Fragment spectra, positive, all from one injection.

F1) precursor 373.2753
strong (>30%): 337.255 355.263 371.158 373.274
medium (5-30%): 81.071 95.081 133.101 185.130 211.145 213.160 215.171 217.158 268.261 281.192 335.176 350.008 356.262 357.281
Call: Tentative composition C24H37O3+. Retention 5.4 min.

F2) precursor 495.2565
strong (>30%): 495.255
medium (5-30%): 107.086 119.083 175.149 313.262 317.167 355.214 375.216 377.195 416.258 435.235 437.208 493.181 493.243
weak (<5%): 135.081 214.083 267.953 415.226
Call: Tentative composition C24H40NaO9+. A better scan would help confirm this. Retention 5.3 min.

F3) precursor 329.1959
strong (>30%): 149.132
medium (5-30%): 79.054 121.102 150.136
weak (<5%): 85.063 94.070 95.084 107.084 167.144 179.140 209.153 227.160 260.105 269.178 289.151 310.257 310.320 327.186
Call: Likely formula C17H28O6 ([M+H]+, ion C17H29O6+). A better scan would help confirm this. Estimated probability 0.88. Retention 5.2 min.
Peak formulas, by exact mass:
79.054: C6H7+
149.132: C11H17+

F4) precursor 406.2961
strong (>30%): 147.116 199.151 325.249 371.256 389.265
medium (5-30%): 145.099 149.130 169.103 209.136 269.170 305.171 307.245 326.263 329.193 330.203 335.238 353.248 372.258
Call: Composition C24H40NO4+; not identified further. A better scan would help confirm this. Retention 5.1 min.

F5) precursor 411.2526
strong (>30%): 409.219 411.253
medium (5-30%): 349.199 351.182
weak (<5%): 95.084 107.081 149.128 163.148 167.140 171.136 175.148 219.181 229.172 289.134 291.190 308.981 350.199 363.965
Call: Tentative composition C24H36NaO4+. A better scan would help confirm this. Retention 5.1 min.

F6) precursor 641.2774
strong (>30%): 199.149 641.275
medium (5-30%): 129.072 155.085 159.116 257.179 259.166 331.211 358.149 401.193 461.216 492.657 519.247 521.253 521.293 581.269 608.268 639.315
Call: Tentative composition C29H46NaO14+. A better scan would help confirm this. Retention 5.2 min.

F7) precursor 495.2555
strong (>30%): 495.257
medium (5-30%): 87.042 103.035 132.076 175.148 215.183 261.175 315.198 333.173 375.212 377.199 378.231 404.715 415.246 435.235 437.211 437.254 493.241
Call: Tentative composition C24H40NaO9+. A better scan would help confirm this. Retention 5.3 min.

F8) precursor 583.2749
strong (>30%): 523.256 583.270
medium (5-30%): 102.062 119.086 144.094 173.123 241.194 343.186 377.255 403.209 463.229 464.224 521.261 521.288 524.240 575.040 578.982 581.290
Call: Tentative composition C27H44NaO12+. A better scan would help confirm this. Retention 5.4 min.

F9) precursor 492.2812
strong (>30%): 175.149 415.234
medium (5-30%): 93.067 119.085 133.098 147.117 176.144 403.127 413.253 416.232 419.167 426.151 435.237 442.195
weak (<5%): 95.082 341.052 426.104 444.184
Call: Likely formula C23H38O10 ([M+NH4]+, ion C23H42NO10+). A better scan would help confirm this. Estimated probability 0.87. Retention 5.4 min.
Peak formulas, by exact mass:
119.085: C9H11+
147.117: C11H15+
175.149: C13H19+
176.144: C12H18N+
413.253: C22H37O7+ loss of CH5NO3
415.234: C21H35O8+ loss of C2H7NO2

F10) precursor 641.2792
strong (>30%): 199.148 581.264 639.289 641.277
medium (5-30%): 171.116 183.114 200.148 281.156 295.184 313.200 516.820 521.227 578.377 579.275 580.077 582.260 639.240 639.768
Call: Tentative composition C29H46NaO14+. A better scan would help confirm this. Retention 5.3 min.

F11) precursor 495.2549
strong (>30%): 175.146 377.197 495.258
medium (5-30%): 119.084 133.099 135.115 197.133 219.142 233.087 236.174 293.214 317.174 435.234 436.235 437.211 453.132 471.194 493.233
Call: Tentative composition C24H40NaO9+. A better scan would help confirm this. Estimated probability 0.77. Retention 5.3 min.
Peak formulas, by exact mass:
119.084: C9H11+
197.133: C15H17+
317.174: C17H26NaO4+
377.197: C21H29O6+
435.234: C22H36NaO7+ loss of C2H4O2
437.211: C21H34NaO8+ loss of C3H6O
495.258: C24H40NaO9+ precursor

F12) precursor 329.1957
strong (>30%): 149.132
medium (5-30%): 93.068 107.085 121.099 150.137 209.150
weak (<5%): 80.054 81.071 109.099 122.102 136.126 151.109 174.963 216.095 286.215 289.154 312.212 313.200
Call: Composition C17H29O6+; not identified further. A better scan would help confirm this. Estimated probability 0.91. Retention 5.2 min.
Peak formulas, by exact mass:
107.085: C8H11+
149.132: C11H17+

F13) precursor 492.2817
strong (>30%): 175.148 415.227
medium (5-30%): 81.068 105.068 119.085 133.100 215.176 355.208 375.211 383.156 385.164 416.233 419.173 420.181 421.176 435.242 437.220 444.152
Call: Likely formula C23H38O10 ([M+NH4]+, ion C23H42NO10+). A better scan would help confirm this. Estimated probability 0.87. Retention 5.4 min.
Peak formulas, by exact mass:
119.085: C9H11+
133.100: C10H13+
175.148: C13H19+

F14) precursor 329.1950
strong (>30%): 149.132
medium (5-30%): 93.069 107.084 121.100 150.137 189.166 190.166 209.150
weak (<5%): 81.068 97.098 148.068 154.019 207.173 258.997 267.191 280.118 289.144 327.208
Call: Likely formula C17H28O6 ([M+H]+, ion C17H29O6+). A better scan would help confirm this. Estimated probability 0.88. Retention 5.2 min.
Peak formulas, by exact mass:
93.069: C7H9+
121.100: C9H13+
149.132: C11H17+
207.173: C14H23O+

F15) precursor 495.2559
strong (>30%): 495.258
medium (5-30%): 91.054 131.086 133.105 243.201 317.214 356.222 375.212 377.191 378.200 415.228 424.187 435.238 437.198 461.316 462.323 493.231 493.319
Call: Tentative composition C24H40NaO9+. Retention 5.3 min.

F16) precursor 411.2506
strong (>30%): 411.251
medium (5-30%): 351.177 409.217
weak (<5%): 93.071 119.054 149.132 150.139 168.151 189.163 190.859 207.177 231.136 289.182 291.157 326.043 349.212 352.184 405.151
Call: Tentative composition C24H36NaO4+. A better scan would help confirm this. Retention 5.1 min.

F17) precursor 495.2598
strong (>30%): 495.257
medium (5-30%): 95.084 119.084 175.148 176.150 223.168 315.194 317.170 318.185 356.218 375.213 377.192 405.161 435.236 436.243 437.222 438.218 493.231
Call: Tentative composition C27H43O4S2+. Estimated probability 0.58. Retention 5.3 min.
Peak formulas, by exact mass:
95.084: C7H11+
175.148: C13H19+
223.168: C14H23O2+
315.194: C20H27O3+
375.213: C26H31S+
377.192: C25H29OS+
435.236: C25H39O2S2+ loss of C2H4O2
436.243: C25H40O2S2+•
495.257: C27H43O4S2+ precursor
Chance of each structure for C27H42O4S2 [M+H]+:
CC(=O)OC1CCC2(C)C(CCC3C2CC(OC(C)=O)C2(C)C3CCC2C2(C)SCCS2)C1: 0.20
CCOC(=S)SC(COC(C)=O)CC1(C)CCCC2(C)C1CCC13CC(=O)C(C)(CCC12)C3: 0.03
none of these: 0.77

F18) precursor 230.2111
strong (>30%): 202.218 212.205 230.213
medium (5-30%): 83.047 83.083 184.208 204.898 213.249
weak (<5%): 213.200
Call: Composition C13H28NO2+; not identified further. A better scan would help confirm this. Retention 5.2 min.

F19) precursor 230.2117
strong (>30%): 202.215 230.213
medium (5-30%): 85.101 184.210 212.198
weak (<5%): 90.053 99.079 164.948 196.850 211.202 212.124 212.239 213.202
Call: Likely formula C13H27NO2 ([M+H]+, ion C13H28NO2+). A better scan would help confirm this. Estimated probability 0.90. Retention 5.1 min.
Peak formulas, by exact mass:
85.101: C6H13+
202.215: C12H28NO+ loss of CO
230.213: C13H28NO2+ precursor

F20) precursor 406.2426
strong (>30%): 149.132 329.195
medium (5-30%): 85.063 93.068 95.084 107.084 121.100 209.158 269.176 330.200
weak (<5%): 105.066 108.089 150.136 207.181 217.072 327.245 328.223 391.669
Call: Tentative composition C19H36NO8+. A better scan would help confirm this. Estimated probability 0.83. Retention 5.2 min.
Peak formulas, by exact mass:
149.132: C11H17+
269.176: C15H25O4+
329.195: C17H29O6+ loss of C2H7NO2

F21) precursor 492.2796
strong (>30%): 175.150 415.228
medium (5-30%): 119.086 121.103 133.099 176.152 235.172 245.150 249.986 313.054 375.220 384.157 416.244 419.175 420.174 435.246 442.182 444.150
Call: Composition C23H42NO10+; not identified further. A better scan would help confirm this. Retention 5.4 min.

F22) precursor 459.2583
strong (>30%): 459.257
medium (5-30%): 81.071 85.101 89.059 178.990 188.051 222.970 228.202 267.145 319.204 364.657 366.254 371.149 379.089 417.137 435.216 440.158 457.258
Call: Tentative composition C21H40NaO9+. This ion alone may not settle the call. Retention 5.4 min.

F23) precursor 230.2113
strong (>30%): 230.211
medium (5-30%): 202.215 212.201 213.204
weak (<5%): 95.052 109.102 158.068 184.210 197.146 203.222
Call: Likely formula C13H27NO2 ([M+H]+, ion C13H28NO2+). A better scan would help confirm this. Estimated probability 0.87. Retention 5.2 min.
Peak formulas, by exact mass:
109.102: C8H13+
202.215: C12H28NO+ loss of CO
212.201: C13H26NO+ loss of H2O
230.211: C13H28NO2+ precursor

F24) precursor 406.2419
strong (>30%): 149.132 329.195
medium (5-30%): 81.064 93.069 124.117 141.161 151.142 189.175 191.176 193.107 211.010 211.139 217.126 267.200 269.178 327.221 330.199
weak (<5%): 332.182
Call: Tentative composition C19H36NO8+. A better scan would help confirm this. Estimated probability 0.86. Retention 5.2 min.
Peak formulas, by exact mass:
93.069: C7H9+
149.132: C11H17+
193.107: C8H17O5+
269.178: C18H23NO+•
329.195: C17H29O6+ loss of C2H7NO2
Chance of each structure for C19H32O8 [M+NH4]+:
icariside B5, CC1=CC(=O)CC(C)(C)C1(O)CCC(C)OC1OC(CO)C(O)C(O)C1O: 0.06
Rehmaionoside C, CC(=O)C=CC1(O)C(C)(C)CCCC1(C)OC1OC(CO)C(O)C(O)C1O: 0.04
none of these: 0.90

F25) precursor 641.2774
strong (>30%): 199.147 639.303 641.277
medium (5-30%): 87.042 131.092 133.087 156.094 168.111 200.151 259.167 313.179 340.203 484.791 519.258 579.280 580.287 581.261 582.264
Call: Tentative composition C29H46NaO14+. A better scan would help confirm this. Retention 5.3 min.

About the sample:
Sample origin: Homo sapiens
Instrument: maXis impact HD
Method: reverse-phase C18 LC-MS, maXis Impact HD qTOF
Material: stool (fecal swab)
Extract: 90% ethanol-water
Title: American Gut Phase 1 - Metabolomics
Repository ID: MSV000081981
